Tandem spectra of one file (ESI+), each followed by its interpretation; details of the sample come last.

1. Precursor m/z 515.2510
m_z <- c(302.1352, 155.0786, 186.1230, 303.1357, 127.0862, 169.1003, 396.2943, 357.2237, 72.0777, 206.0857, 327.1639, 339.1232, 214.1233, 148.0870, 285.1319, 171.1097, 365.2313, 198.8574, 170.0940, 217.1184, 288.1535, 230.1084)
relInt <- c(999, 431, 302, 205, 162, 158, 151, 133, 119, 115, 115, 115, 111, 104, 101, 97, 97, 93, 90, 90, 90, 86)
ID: Likely formula C21H34N6O9 ([M+H]+, ion C21H35N6O9+). This scan alone may not settle the call. RT = 1.8 min.
Candidates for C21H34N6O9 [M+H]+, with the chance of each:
CC(C)C(NC(=O)C(N)CC(N)=O)C(=O)N1CCCC1C(=O)NCC(=O)NC(CCC(=O)O)C(=O)O (in silico) (17%)
none of these (83%)

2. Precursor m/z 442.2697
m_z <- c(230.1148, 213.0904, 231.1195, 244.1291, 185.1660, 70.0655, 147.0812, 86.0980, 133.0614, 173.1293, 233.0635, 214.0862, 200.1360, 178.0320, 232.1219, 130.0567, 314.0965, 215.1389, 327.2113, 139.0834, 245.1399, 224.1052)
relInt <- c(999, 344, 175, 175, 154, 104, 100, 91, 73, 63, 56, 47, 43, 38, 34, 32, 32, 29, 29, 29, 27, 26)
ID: Likely formula C20H35N5O6 ([M+H]+, ion C20H36N5O6+). RT = 1.8 min.
Candidates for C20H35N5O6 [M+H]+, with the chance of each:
CCC(C)C(N)C(=O)NC(C(=O)N1CCCC1C(=O)NC(CC(N)=O)C(=O)O)C(C)C (in silico) (6%)
CC(C)CC(N)C(=O)NC(C(=O)N1CCCC1C(=O)NC(CC(N)=O)C(=O)O)C(C)C (in silico) (4%)
none of these (90%)

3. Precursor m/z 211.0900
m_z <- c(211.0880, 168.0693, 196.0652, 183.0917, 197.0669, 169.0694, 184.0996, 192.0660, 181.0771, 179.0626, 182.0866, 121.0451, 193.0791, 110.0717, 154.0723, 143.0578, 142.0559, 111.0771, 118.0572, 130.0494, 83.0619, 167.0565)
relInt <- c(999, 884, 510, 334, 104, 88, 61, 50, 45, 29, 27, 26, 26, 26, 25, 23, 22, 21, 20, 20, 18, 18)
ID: Likely Pyocyanin, C[n+]1c2ccccc2nc2c([O-])cccc21 (C13H10N2O, [M+H]+). RT = 1.8 min.
Candidates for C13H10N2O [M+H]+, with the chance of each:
Pyocyanin, C[n+]1c2ccccc2nc2c([O-])cccc21 (89%)
none of these (11%)

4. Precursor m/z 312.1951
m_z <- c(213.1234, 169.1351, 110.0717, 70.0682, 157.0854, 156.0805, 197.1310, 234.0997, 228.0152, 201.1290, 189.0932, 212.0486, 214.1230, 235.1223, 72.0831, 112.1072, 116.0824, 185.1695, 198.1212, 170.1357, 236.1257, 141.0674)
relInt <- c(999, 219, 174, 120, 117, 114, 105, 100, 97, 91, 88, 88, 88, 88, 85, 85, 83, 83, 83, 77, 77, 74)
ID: [M+H]+ of C15H25N3O4; a weak lead is Val-pro-pro, CC(C)C(N)C(=O)N1CCCC1C(=O)N1CCCC1C(=O)O or something close to it. This scan alone may not settle the call. RT = 1.8 min.
Candidates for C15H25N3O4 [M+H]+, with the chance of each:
Val-pro-pro, CC(C)C(N)C(=O)N1CCCC1C(=O)N1CCCC1C(=O)O (32%)
none of these (68%)

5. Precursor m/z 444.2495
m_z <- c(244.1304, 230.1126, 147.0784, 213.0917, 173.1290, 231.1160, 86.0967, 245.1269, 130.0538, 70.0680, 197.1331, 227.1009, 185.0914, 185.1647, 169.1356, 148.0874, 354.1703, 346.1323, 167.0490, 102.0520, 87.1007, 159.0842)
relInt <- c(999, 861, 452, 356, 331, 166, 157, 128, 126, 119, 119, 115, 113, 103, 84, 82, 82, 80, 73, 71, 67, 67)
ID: Likely formula C19H33N5O7 ([M+H]+, ion C19H34N5O7+). This scan alone may not settle the call. RT = 1.8 min.
Candidates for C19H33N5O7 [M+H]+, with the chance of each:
CC(C)C(NC(=O)C(N)C(C)O)C(=O)N1CCCC1C(=O)NC(CCC(N)=O)C(=O)O (in silico) (6%)
CCC(C)C(NC(=O)C(N)CO)C(=O)N1CCCC1C(=O)NC(CCC(N)=O)C(=O)O (in silico) (4%)
none of these (90%)

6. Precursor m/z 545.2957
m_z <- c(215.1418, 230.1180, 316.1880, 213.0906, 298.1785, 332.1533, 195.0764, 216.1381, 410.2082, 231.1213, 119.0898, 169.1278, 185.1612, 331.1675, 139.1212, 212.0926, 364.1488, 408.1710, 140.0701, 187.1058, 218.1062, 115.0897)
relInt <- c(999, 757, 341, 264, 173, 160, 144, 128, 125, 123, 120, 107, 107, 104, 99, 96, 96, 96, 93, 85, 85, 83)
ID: Likely formula C23H40N6O9 ([M+H]+, ion C23H41N6O9+). Class: Carboxylic acids and derivatives. This scan alone may not settle the call. RT = 1.9 min.
Candidates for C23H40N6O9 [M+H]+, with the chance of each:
CC(C)C(NC(=O)C1CCCN1C(=O)C(NC(=O)C(CCC(N)=O)NC(=O)C(N)C(C)O)C(C)O)C(=O)O (in silico) (15%)
none of these (85%)

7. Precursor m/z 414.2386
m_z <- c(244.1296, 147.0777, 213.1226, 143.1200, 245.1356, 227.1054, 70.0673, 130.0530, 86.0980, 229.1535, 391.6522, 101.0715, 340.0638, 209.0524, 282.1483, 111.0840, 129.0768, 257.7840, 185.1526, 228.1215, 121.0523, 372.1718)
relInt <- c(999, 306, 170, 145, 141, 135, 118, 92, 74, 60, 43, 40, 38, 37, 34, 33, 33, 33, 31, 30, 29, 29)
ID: Ion formula probably C18H32N5O6+. This scan alone may not settle the call. RT = 1.9 min

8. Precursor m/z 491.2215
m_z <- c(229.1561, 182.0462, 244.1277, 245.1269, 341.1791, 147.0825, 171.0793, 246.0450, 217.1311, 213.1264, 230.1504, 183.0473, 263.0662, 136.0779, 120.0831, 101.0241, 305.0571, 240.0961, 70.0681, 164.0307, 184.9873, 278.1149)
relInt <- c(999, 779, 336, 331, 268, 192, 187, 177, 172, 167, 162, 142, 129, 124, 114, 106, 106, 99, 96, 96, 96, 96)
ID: Likely formula C20H34N4O8S ([M+H]+, ion C20H35N4O8S+). Class: Polypeptides. This scan alone may not settle the call. RT = 2.0 min

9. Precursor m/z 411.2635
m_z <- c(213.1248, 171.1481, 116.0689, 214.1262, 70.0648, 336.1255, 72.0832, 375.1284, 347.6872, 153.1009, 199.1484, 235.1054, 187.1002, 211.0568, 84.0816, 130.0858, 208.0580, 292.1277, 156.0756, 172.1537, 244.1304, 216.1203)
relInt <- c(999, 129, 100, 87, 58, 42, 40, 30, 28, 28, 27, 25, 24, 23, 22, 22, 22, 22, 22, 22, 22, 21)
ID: Likely CC(C)C(N)C(=O)NC(C(=O)N1CCCC1C(=O)N1CCCC1C(=O)O)C(C)C or a close isomer (C20H34N4O5, [M+H]+). RT = 2.0 min.
Candidates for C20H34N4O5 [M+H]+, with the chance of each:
CC(C)C(N)C(=O)NC(C(=O)N1CCCC1C(=O)N1CCCC1C(=O)O)C(C)C (74%)
none of these (26%)

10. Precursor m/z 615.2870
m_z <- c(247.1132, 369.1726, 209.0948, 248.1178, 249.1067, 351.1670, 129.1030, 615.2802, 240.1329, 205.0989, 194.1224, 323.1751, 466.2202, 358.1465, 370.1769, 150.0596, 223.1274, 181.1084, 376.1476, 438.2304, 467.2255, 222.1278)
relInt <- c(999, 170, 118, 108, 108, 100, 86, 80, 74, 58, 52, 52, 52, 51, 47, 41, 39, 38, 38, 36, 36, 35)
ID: Likely formula C26H42N6O9S ([M+H]+, ion C26H43N6O9S+). This scan alone may not settle the call. RT = 2.0 min.
Candidates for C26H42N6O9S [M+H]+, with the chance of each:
CSCCC(NC(=O)C1CCCN1C(=O)C(CCC(=O)O)NC(=O)C(CCCCN)NC(=O)C1CCC(=O)N1)C(=O)O (in silico) (18%)
none of these (82%)

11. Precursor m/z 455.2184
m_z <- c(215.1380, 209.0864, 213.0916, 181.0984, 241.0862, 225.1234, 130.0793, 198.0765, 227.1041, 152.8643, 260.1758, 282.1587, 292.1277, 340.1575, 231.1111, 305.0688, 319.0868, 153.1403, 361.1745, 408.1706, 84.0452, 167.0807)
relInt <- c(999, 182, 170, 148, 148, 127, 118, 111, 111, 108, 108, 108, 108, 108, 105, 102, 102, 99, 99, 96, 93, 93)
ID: Likely formula C20H30N4O8 ([M+H]+, ion C20H31N4O8+). This scan alone may not settle the call. RT = 2.0 min.
Candidates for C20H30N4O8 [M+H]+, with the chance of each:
CC(C)C(NC(=O)C1CCCN1C(=O)C(CCC(=O)O)NC(=O)C1CCC(=O)N1)C(=O)O (in silico) (13%)
none of these (87%)

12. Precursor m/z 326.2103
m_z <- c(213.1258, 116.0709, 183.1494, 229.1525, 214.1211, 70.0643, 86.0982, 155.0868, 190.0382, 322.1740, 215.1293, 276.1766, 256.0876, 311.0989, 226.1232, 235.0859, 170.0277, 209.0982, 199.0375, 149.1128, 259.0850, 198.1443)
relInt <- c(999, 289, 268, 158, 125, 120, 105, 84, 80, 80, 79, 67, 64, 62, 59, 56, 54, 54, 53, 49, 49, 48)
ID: Likely formula C16H27N3O4 ([M+H]+, ion C16H28N3O4+). This scan alone may not settle the call. RT = 2.1 min.
Candidates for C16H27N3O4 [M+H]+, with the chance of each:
Ile-Pro-Pro, CCC(C)C(N)C(=O)N1CCCC1C(=O)N1CCCC1C(=O)O (16%)
Leu-Pro-Pro, CC(C)CC(N)C(=O)N1CCCC1C(=O)N1CCCC1C(=O)O (12%)
none of these (72%)

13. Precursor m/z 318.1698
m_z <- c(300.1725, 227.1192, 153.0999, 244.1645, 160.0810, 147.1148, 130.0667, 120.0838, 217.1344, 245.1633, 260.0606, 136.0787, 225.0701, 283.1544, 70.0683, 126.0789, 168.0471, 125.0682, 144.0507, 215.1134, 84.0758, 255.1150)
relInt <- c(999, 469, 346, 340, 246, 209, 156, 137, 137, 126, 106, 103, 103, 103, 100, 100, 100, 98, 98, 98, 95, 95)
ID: Ion formula probably C18H24NO4+. This scan alone may not settle the call. Some main peaks are unassigned, so the spectrum may be mixed. RT = 2.1 min

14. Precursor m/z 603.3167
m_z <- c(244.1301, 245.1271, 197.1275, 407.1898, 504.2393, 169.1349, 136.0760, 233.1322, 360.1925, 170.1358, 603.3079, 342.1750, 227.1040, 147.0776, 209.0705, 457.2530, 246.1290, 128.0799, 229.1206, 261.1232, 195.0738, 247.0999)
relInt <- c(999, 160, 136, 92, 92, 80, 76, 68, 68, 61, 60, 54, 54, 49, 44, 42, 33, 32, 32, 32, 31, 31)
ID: Likely CC(C)C(N)C(=O)N1CCCC1C(=O)NC(Cc1ccc(O)cc1)C(=O)N1CCCC1C(=O)NC(CCC(N)=O)C(=O)O or a close isomer (C29H42N6O8, [M+H]+). RT = 2.1 min.
Candidates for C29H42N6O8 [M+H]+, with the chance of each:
CC(C)C(N)C(=O)N1CCCC1C(=O)NC(Cc1ccc(O)cc1)C(=O)N1CCCC1C(=O)NC(CCC(N)=O)C(=O)O (75%)
none of these (25%)

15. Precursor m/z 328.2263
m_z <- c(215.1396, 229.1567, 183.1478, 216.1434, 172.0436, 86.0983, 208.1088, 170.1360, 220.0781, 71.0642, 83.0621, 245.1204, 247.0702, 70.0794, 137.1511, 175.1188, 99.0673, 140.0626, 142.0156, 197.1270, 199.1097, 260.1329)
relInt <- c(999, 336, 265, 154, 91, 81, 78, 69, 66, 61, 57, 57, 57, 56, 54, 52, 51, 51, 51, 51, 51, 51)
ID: Ion formula probably C16H30N3O4+. This scan alone may not settle the call. RT = 2.2 min.
Candidates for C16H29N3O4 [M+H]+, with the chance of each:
Ile-Pro-Val, CCC(C)C(N)C(=O)N1CCCC1C(=O)NC(C(=O)O)C(C)C (15%)
CCC(C)C(NC(=O)C1CCCN1C(=O)C(N)C(C)C)C(=O)O (14%)
Diprotin B, CC(C)CC(NC(=O)C1CCCN1C(=O)C(N)C(C)C)C(=O)O (7%)
Leu-Pro-Val, CC(C)CC(N)C(=O)N1CCCC1C(=O)NC(C(=O)O)C(C)C (3%)
none of these (61%)

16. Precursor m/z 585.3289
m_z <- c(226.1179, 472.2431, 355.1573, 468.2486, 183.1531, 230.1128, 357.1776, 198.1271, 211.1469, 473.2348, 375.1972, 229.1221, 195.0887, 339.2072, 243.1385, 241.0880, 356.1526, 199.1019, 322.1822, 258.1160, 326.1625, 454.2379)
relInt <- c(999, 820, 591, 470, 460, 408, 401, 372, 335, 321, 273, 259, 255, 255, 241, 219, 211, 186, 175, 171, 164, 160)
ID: Likely formula C26H44N6O9 ([M+H]+, ion C26H45N6O9+). This scan alone may not settle the call. RT = 2.3 min.
Candidates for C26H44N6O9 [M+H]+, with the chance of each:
CCC(C)C(N)C(=O)N1CCCC1C(=O)NC(CCC(N)=O)C(=O)NC(CCC(=O)O)C(=O)NC(C(=O)O)C(C)C (in silico) (6%)
CC(C)CC(N)C(=O)N1CCCC1C(=O)NC(CCC(N)=O)C(=O)NC(CCC(=O)O)C(=O)NC(C(=O)O)C(C)C (in silico) (4%)
none of these (90%)

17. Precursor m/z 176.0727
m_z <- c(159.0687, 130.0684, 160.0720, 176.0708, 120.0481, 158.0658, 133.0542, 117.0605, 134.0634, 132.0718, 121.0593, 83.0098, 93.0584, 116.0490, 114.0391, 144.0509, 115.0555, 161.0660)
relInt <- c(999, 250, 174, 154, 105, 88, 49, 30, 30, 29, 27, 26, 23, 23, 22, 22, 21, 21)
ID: Ion formula probably C10H10NO2+. This scan alone may not settle the call. RT = 2.3 min.
Candidates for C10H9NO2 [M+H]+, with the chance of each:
Cc1cc(O)c2ccccc2[n+]1[O-] (in silico) (12%)
none of these (88%)

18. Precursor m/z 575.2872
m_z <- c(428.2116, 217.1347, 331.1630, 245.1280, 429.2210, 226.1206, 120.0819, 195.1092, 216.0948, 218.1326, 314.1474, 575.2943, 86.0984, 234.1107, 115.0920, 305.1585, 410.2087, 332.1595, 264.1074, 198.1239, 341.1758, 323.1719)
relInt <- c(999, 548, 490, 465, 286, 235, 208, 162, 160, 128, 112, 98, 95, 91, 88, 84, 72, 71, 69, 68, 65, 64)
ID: [M+H]+ of C27H38N6O8; a weak lead is NC(=O)CCC(NC(=O)C1CCCN1C(=O)C1CCCN1C(=O)C(N)Cc1ccccc1)C(=O)NC(CO)C(=O)O or something close to it. This scan alone may not settle the call. RT = 2.3 min.
Candidates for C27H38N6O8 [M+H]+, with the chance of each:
NC(=O)CCC(NC(=O)C1CCCN1C(=O)C1CCCN1C(=O)C(N)Cc1ccccc1)C(=O)NC(CO)C(=O)O (61%)
none of these (39%)

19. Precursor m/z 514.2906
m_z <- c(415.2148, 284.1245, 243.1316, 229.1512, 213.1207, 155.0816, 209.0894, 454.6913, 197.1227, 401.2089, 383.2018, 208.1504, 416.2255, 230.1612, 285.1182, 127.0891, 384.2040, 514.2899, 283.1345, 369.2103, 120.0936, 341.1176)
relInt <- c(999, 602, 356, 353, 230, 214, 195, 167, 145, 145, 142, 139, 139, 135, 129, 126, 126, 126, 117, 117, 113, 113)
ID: Likely formula C23H39N5O8 ([M+H]+, ion C23H40N5O8+). This scan alone may not settle the call. RT = 2.3 min

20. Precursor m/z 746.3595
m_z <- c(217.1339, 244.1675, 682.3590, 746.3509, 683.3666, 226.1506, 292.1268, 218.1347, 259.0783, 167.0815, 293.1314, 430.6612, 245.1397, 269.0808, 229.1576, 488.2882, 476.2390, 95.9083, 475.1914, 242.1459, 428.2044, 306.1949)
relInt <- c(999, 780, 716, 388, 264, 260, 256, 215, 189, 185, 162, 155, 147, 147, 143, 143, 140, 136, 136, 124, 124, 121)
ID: Likely formula C35H51N7O9S ([M+H]+, ion C35H52N7O9S+). This scan alone may not settle the call. RT = 2.3 min.
Candidates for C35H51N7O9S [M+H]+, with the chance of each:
CS(=O)CCC(NC(=O)C1CCC(=O)N1)C(=O)N1CCCC1C(=O)NC(Cc1ccccc1)C(=O)N1CCCC1C(=O)NC(CCCCN)C(=O)O (in silico) (14%)
none of these (86%)

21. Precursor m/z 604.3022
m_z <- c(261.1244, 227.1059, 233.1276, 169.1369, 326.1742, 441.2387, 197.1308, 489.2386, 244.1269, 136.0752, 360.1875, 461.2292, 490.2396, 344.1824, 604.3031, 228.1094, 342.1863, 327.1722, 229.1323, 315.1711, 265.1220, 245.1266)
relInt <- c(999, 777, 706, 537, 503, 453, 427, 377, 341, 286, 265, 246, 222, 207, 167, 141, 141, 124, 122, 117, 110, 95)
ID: Likely beta-casochemotide-1, CC(C)C(NC(=O)C1CCCN1C(=O)C(N)Cc1ccc(O)cc1)C(=O)NC(CCC(=O)O)C(=O)N1CCCC1C(=O)O or a close isomer (C29H41N5O9, [M+H]+). Class: Polypeptides. RT = 2.3 min.
Candidates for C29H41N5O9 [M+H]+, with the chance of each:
beta-casochemotide-1, CC(C)C(NC(=O)C1CCCN1C(=O)C(N)Cc1ccc(O)cc1)C(=O)NC(CCC(=O)O)C(=O)N1CCCC1C(=O)O (70%)
none of these (30%)

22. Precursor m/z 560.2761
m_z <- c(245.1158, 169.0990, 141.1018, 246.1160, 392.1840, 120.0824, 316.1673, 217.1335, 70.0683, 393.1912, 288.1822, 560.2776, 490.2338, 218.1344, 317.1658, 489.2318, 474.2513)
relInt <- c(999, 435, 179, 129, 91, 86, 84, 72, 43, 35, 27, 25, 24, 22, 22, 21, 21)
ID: Likely CC(N)C(=O)N1CCCC1C(=O)NC(Cc1ccccc1)C(=O)N1CCCC1C(=O)NC(CCC(=O)O)C(=O)O or a close isomer (C27H37N5O8, [M+H]+). RT = 2.3 min.
Candidates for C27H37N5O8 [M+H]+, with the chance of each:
CC(N)C(=O)N1CCCC1C(=O)NC(Cc1ccccc1)C(=O)N1CCCC1C(=O)NC(CCC(=O)O)C(=O)O (74%)
none of these (26%)

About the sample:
Source: Pseudomonas aeruginosa
MS platform: microTOF LC
Strain: PA14
Genotype: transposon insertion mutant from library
Extract: ethyl acetate/methanol
Project: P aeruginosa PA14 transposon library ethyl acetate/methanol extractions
Keywords: proteomics
